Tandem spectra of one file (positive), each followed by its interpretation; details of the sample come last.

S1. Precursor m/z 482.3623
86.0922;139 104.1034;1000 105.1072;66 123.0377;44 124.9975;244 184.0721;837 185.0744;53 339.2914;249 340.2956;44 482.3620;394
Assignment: Composition C24H53NO6P+; not identified further. This scan alone may not settle the call. Eluted at 476 s.

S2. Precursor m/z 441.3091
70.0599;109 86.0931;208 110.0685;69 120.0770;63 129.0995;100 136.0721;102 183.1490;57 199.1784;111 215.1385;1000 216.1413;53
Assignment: Likely formula C22H40N4O5 ([M+H]+, ion C22H41N4O5+). Likely class: Polypeptides. This scan alone may not settle the call. Eluted at 234 s.
Chance of each structure for C22H40N4O5 [M+H]+: CCC(C)C(NC(=O)C(N)CC(C)C)C(=O)N1CCCC1C(=O)NC(C(=O)O)C(C)C (in silico) 4% | CC(C)CC(N)C(=O)NC(CC(C)C)C(=O)N1CCCC1C(=O)NC(C(=O)O)C(C)C (in silico) 4% | CCC(C)C(N)C(=O)NC(C(=O)N1CCCC1C(=O)NC(C(=O)O)C(C)C)C(C)CC (in silico) 3% | not listed 89%
Annotated peaks: m/z 215.1385 C10H19N2O3+ | m/z 183.1490 C10H19N2O+ | m/z 136.0721 C3H10N3O3+

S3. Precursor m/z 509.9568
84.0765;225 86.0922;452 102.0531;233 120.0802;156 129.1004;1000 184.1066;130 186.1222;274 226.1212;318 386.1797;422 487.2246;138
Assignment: No confident match or formula. Eluted at 240 s.

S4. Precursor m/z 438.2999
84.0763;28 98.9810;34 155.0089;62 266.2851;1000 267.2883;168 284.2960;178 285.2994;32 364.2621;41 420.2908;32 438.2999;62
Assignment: Tentative composition C21H45NO6P+. Another ion of the same compound would help confirm this. Eluted at 474 s.

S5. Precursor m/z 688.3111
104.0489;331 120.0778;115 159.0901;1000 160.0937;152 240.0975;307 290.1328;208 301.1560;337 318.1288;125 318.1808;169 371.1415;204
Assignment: Fragments with one fitting formula: 104.0489 C7H6N+. Eluted at 287 s.

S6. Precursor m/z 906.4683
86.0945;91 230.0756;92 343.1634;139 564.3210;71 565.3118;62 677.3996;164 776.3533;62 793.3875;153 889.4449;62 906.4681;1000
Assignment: Tentative composition C40H64N11O13+. The call may need more than this one scan. Eluted at 246 s.
Annotated peaks: m/z 906.4681 C40H64N11O13+ precursor | m/z 793.3875 C39H53N8O10+ | m/z 776.3533 C34H50N9O12+ | m/z 230.0756 C8H12N3O5+

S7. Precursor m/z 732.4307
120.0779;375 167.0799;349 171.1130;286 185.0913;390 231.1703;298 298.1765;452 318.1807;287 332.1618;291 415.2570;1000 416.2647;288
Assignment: Likely formula C36H57N7O9 ([M+H]+, ion C36H58N7O9+). Eluted at 280 s.
Annotated peaks: m/z 415.2570 C24H35N2O4+ | m/z 318.1807 C17H24N3O3+ | m/z 231.1703 C11H23N2O3+ | m/z 185.0913 C8H13N2O3+ | m/z 171.1130 C8H15N2O2+ | m/z 167.0799 C6H9N5O+•

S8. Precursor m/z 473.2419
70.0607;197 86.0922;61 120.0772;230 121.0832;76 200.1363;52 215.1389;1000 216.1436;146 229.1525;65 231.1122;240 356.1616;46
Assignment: Likely formula C24H32N4O6 ([M+H]+, ion C24H33N4O6+). This scan alone may not settle the call. Eluted at 263 s.
Chance of each structure for C24H32N4O6 [M+H]+: CC(C)C(NC(=O)C1CCCN1C(=O)C(Cc1ccccc1)NC(=O)C1CCC(=O)N1)C(=O)O (in silico) 14% | not listed 86%
Annotated peaks: m/z 231.1122 C13H15N2O2+ | m/z 215.1389 C10H19N2O3+

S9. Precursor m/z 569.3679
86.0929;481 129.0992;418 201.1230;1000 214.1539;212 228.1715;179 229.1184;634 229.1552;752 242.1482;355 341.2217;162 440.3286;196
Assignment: Tentative composition C27H49N6O7+. Eluted at 315 s.
Annotated peaks: m/z 242.1482 C11H20N3O3+ | m/z 229.1552 C11H21N2O3+ | m/z 214.1539 C10H20N3O2+ | m/z 201.1230 C9H17N2O3+

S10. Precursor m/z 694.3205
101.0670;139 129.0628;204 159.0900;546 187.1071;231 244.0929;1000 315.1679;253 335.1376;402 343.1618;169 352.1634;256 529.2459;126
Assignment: Likely formula C34H43N7O9 ([M+H]+, ion C34H44N7O9+). Eluted at 275 s.
Annotated peaks: m/z 352.1634 C20H22N3O3+ | m/z 335.1376 C20H19N2O3+ | m/z 187.1071 C8H15N2O3+

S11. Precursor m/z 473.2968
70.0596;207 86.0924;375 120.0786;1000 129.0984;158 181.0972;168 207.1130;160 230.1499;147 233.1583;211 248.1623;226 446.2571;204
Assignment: Tentative composition C22H41N4O7+. This scan alone may not settle the call. Eluted at 245 s.
Annotated peaks: m/z 230.1499 C10H20N3O3+ | m/z 207.1130 C11H15N2O2+ | m/z 181.0972 C9H13N2O2+

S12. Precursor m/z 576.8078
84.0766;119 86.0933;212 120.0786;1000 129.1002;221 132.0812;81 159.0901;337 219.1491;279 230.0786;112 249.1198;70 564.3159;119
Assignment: Fragments with one fitting formula: 132.0812 C9H10N+. Eluted at 281 s.

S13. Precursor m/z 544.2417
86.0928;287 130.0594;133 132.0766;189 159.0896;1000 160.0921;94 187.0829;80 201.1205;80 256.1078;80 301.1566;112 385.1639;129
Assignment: Tentative composition C26H34N5O8+. Eluted at 273 s.

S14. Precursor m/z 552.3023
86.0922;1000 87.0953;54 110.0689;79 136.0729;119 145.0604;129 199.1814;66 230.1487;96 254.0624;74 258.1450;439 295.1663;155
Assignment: Composition C26H42N5O8+; not identified further. Some main peaks are unassigned, so the spectrum may be mixed. Eluted at 234 s.

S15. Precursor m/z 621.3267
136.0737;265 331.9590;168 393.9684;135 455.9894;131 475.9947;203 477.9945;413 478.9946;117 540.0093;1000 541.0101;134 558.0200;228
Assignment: Tentative composition C29H45N6O9+. This scan alone may not settle the call. Some main peaks are unassigned, so the spectrum may be mixed. Eluted at 421 s.

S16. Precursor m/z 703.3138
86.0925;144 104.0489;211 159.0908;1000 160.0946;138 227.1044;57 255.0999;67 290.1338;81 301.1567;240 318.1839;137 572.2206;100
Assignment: Tentative composition C33H47N6O9S+. Eluted at 313 s.
Annotated peaks: m/z 572.2206 C32H34N3O5S+ | m/z 290.1338 C11H20N3O6+ | m/z 159.0908 C10H11N2+ | m/z 104.0489 C7H6N+

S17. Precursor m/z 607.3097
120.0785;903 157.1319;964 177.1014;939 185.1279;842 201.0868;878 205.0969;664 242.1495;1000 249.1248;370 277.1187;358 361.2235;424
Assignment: Likely formula C28H42N6O9 ([M+H]+, ion C28H43N6O9+). Eluted at 235 s.
Chance of each structure for C28H42N6O9 [M+H]+: CC(C)CC(NC(=O)C(C)N)C(=O)NCC(=O)NC(Cc1ccccc1)C(=O)NC(CCC(=O)O)C(=O)NC(C)C(=O)O (in silico) 11% | not listed 89%
Annotated peaks: m/z 361.2235 C19H29N4O3+ | m/z 249.1248 C16H15N3+• | m/z 242.1495 C11H20N3O3+ | m/z 205.0969 C11H13N2O2+ | m/z 185.1279 C9H17N2O2+ | m/z 177.1014 C10H13N2O+

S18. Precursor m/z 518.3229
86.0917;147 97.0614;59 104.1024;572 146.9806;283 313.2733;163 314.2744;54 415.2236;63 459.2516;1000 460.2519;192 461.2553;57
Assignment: Composition C24H50NNaO7P+; not identified further. Eluted at 465 s.

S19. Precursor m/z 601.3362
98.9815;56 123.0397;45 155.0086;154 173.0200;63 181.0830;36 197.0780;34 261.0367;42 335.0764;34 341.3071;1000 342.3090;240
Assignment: Tentative composition C27H54O12P+. Another ion of the same compound would help confirm this. Eluted at 501 s.

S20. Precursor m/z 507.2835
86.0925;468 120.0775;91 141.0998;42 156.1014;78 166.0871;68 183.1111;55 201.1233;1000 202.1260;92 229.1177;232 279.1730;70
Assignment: Tentatively CC(C)CC(NC(=O)C(NC(=O)C(N)CCC(=O)O)C(C)C)C(=O)NC(Cc1ccccc1)C(=O)O or a related isomer (C25H38N4O7, [M+H]+). Likely class: Polypeptides. Eluted at 278 s.
Annotated peaks: m/z 279.1730 C20H23O+ | m/z 229.1177 C10H17N2O4+ | m/z 201.1233 C9H17N2O3+ | m/z 183.1111 C9H15N2O2+ | m/z 156.1014 C8H14NO2+

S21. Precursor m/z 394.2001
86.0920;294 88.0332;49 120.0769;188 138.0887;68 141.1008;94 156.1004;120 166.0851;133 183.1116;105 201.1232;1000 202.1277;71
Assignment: Tentative composition C19H28N3O6+. This scan alone may not settle the call. Eluted at 241 s.
Chance of each structure for C19H27N3O6 [M+H]+: Asp-Leu-Phe, CC(C)CC(NC(=O)C(N)CC(=O)O)C(=O)NC(Cc1ccccc1)C(=O)O 14% | Leu-Asp-Phe, CC(C)CC(N)C(=O)NC(CC(=O)O)C(=O)NC(Cc1ccccc1)C(=O)O 6% | Asp-Ile-Phe, CCC(C)C(NC(=O)C(N)CC(=O)O)C(=O)NC(Cc1ccccc1)C(=O)O 4% | Glu-Phe-Val, CC(C)C(NC(=O)C(Cc1ccccc1)NC(=O)C(N)CCC(=O)O)C(=O)O 3% | Glu-Val-Phe, CC(C)C(NC(=O)C(N)CCC(=O)O)C(=O)NC(Cc1ccccc1)C(=O)O 3% | not listed 70%
Annotated peaks: m/z 201.1232 C9H17N2O3+ | m/z 183.1116 C9H15N2O2+ | m/z 166.0851 C9H12NO2+ | m/z 141.1008 C7H13N2O+

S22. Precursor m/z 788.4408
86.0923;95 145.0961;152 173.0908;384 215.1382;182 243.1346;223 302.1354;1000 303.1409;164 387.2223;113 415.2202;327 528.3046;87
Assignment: Fragments with one fitting formula: 173.0908 C7H13N2O3+, 145.0961 C6H13N2O2+. Eluted at 273 s.

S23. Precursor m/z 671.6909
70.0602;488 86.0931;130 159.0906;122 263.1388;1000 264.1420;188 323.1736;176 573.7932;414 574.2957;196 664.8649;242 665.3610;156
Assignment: Fragments with one fitting formula: 159.0906 C10H11N2+. Eluted at 268 s.

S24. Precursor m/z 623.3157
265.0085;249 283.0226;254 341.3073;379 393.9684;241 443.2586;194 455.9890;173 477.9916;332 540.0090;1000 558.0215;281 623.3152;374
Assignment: Tentative composition C27H53NaO12P+. This scan alone may not settle the call. Eluted at 500 s.

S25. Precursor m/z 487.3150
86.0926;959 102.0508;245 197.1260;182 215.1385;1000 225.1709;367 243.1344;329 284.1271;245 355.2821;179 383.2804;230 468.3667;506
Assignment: Likely formula C23H42N4O7 ([M+H]+, ion C23H43N4O7+). Eluted at 263 s.

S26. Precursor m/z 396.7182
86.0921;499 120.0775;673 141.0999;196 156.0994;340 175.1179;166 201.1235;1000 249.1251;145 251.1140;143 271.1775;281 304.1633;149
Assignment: Not annotated. Eluted at 248 s.

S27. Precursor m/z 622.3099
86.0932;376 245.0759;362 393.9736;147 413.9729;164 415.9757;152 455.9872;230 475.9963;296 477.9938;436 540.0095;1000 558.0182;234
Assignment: Composition C29H44N5O10+; not identified further. This scan alone may not settle the call. Eluted at 258 s.

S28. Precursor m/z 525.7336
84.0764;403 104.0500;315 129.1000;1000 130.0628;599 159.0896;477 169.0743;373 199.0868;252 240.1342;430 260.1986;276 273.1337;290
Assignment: Fragments with one fitting formula: 104.0500 C7H6N+. Eluted at 240 s.

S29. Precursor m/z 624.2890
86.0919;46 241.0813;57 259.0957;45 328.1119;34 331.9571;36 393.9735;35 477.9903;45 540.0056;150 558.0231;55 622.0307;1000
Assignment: Likely formula C28H41N5O11 ([M+H]+, ion C28H42N5O11+). Some main peaks are unassigned, so the spectrum may be mixed. Eluted at 243 s.

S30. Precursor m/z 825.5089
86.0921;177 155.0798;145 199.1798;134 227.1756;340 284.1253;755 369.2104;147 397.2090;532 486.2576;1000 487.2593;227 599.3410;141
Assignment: Tentative composition C39H69N8O11+. Eluted at 281 s.
Annotated peaks: m/z 486.2576 C26H36N3O6+ | m/z 284.1253 C13H14N7O+ | m/z 227.1756 C12H23N2O2+ | m/z 199.1798 C11H23N2O+ | m/z 155.0798 C5H9N5O+•

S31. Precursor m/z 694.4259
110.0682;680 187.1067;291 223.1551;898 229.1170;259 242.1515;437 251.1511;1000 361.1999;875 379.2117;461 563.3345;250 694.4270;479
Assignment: Likely formula C32H55N9O8 ([M+H]+, ion C32H56N9O8+). Eluted at 246 s.
Annotated peaks: m/z 694.4270 C32H56N9O8+ precursor | m/z 563.3345 C31H43N6O4+ | m/z 251.1511 C14H21NO3+• | m/z 229.1170 C10H17N2O4+ | m/z 223.1551 C11H19N4O+ | m/z 187.1067 C8H15N2O3+

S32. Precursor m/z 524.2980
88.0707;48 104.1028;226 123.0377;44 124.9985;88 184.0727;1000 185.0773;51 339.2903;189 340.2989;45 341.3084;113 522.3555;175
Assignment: Likely formula C24H46NO9P ([M+H]+, ion C24H47NO9P+). Likely class: Glycerophospholipids. This scan alone may not settle the call. Eluted at 475 s.
Annotated peaks: m/z 339.2903 C21H39O3+ | m/z 184.0727 C5H15NO4P+ | m/z 124.9985 C2H6O4P+

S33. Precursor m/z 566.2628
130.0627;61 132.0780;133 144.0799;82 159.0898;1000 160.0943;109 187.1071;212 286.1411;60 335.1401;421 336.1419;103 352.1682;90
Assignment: Likely formula C29H35N5O7 ([M+H]+, ion C29H36N5O7+). Eluted at 276 s.

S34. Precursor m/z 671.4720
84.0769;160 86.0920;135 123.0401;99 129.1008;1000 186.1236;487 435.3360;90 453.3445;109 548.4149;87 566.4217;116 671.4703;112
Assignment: Likely formula C33H62N6O8 ([M+H]+, ion C33H63N6O8+). Likely class: Polypeptides. Eluted at 408 s.
Annotated peaks: m/z 671.4703 C33H63N6O8+ precursor | m/z 453.3445 C24H45N4O4+ | m/z 186.1236 C8H16N3O2+

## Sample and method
Sample origin: Homo sapiens
Mass spectrometer: maXis
Preparation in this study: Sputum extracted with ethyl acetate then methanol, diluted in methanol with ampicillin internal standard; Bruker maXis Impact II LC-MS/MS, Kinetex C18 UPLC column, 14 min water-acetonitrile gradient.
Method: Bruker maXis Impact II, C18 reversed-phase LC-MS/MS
Extract: ethyl acetate and methanol
Material: sputum
Clinical group: cystic fibrosis
Project: Longitudinal CF Sputum Samples
